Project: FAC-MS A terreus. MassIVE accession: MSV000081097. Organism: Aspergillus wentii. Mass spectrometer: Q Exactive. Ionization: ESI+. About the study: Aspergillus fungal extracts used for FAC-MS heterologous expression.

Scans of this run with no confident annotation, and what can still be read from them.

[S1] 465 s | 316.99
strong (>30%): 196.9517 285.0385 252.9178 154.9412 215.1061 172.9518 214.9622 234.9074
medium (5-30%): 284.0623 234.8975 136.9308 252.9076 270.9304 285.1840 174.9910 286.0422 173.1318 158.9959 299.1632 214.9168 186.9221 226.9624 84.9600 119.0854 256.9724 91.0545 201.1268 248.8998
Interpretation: Small ions: 91.0545 C7H7+.

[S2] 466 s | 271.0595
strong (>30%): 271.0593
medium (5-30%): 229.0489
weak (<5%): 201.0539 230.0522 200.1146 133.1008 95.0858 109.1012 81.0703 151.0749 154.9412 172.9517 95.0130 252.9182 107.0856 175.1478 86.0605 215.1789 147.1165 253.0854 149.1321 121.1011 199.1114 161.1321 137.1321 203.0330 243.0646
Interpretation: Small ions: 95.0130 C5H3O2+.

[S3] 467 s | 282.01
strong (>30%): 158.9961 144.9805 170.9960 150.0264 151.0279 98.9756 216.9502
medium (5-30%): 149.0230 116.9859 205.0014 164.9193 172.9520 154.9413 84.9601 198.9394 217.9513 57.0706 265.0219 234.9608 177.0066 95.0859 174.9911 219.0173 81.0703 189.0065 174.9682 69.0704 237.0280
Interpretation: Likely metal adduct ion. (p = 0.59)

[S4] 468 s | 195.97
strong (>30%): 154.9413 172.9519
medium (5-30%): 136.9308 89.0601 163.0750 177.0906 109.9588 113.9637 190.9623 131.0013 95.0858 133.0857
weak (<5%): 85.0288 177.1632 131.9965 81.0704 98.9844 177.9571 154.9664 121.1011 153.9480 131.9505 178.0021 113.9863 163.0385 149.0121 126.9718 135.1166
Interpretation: No confident match or formula.

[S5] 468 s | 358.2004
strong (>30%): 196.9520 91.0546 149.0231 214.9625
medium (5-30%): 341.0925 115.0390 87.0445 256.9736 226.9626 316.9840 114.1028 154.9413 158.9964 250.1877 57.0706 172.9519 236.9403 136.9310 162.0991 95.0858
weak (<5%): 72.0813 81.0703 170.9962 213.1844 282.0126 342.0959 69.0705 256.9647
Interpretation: Small ions: 115.0390 C5H7O3+, 114.1028 C5H12N3+, 95.0858 C7H11+.

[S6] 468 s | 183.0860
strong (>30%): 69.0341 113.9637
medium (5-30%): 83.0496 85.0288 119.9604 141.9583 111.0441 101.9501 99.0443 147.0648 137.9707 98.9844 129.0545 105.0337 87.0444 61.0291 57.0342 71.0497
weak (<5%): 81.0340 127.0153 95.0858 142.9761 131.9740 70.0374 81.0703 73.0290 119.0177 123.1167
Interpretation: Not annotated.

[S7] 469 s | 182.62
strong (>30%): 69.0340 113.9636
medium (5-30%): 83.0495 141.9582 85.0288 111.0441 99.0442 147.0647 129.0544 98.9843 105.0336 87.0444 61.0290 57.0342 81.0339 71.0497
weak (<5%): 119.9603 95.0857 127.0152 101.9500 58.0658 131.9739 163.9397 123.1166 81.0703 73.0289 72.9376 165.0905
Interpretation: No confident match or formula.

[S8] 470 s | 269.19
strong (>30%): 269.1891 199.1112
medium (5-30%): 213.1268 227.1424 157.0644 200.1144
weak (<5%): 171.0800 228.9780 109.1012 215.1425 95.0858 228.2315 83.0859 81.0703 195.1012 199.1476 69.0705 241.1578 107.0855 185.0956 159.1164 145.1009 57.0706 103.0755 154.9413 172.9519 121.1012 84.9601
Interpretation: Small ions: 157.0644 C11H9O+, 109.1012 C8H13+, 95.0858 C7H11+.

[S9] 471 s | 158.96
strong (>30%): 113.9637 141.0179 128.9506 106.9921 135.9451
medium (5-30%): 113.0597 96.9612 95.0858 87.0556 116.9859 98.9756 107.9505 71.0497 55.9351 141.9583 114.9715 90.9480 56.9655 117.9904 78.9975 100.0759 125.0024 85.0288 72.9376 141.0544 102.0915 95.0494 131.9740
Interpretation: No confident match or formula.

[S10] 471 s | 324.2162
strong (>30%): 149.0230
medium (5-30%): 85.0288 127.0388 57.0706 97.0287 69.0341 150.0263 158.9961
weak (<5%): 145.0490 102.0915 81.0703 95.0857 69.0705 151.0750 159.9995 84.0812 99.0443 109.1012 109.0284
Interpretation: Small ions: 127.0388 C6H7O3+, 97.0287 C5H5O2+.

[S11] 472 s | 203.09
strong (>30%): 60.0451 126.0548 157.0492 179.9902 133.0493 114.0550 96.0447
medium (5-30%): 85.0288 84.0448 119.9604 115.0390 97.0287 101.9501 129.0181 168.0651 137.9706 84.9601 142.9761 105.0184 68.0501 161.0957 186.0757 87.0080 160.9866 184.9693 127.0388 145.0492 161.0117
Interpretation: Small ions: 157.0492 C7H9O4+, 133.0493 C5H9O4+, 126.0548 C6H8NO2+.

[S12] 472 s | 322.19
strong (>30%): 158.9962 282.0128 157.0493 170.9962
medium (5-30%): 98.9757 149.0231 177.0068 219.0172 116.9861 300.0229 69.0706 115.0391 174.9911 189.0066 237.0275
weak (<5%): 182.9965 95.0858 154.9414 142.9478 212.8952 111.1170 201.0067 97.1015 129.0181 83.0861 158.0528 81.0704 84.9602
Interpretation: Small ions: 115.0391 C5H7O3+.

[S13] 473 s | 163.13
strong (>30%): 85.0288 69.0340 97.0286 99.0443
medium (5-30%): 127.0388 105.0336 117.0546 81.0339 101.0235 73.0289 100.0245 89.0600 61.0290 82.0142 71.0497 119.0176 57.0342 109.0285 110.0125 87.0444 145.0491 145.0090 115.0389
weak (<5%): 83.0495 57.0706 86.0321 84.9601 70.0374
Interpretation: Small ions: 89.0600 C4H9O2+.

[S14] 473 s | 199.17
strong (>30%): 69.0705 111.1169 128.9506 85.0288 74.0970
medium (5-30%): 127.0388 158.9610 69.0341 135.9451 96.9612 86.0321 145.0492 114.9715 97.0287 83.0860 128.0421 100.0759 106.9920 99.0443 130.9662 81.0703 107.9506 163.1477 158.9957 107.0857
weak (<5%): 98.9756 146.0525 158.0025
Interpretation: Small ions: 111.1169 C8H15+, 99.0443 C5H7O2+.

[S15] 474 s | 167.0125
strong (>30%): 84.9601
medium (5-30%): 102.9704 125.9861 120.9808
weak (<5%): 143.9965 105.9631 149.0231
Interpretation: Reads as calcium adduct ion (CaC5H7N2O2+). (p = 0.89)

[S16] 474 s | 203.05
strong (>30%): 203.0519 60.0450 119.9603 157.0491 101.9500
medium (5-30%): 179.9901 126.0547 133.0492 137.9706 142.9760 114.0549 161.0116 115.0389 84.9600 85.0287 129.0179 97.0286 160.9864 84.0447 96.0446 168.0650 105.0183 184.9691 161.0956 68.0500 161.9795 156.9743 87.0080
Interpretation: Small ions: 126.0547 C6H8NO2+, 115.0389 C5H7O3+, 114.0549 C5H8NO2+.

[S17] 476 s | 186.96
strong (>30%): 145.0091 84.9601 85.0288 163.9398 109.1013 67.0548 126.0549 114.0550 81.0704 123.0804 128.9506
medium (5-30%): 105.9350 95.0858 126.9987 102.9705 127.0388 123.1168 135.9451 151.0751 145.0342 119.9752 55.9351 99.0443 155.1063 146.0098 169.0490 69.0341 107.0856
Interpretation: No confident match or formula.

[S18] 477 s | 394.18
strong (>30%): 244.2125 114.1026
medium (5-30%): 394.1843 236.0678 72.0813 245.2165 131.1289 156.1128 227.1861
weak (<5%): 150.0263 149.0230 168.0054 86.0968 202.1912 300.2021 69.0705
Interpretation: Small ions: 156.1128 C7H14N3O+, 131.1289 C5H15N4+, 114.1026 C5H12N3+.

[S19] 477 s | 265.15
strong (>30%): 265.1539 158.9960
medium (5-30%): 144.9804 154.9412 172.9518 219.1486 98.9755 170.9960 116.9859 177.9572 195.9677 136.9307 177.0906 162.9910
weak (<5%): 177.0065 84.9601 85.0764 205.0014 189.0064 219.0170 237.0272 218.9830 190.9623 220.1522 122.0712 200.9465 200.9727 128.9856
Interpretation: Small ions: 122.0712 C6H8N3+, 85.0764 C4H9N2+.
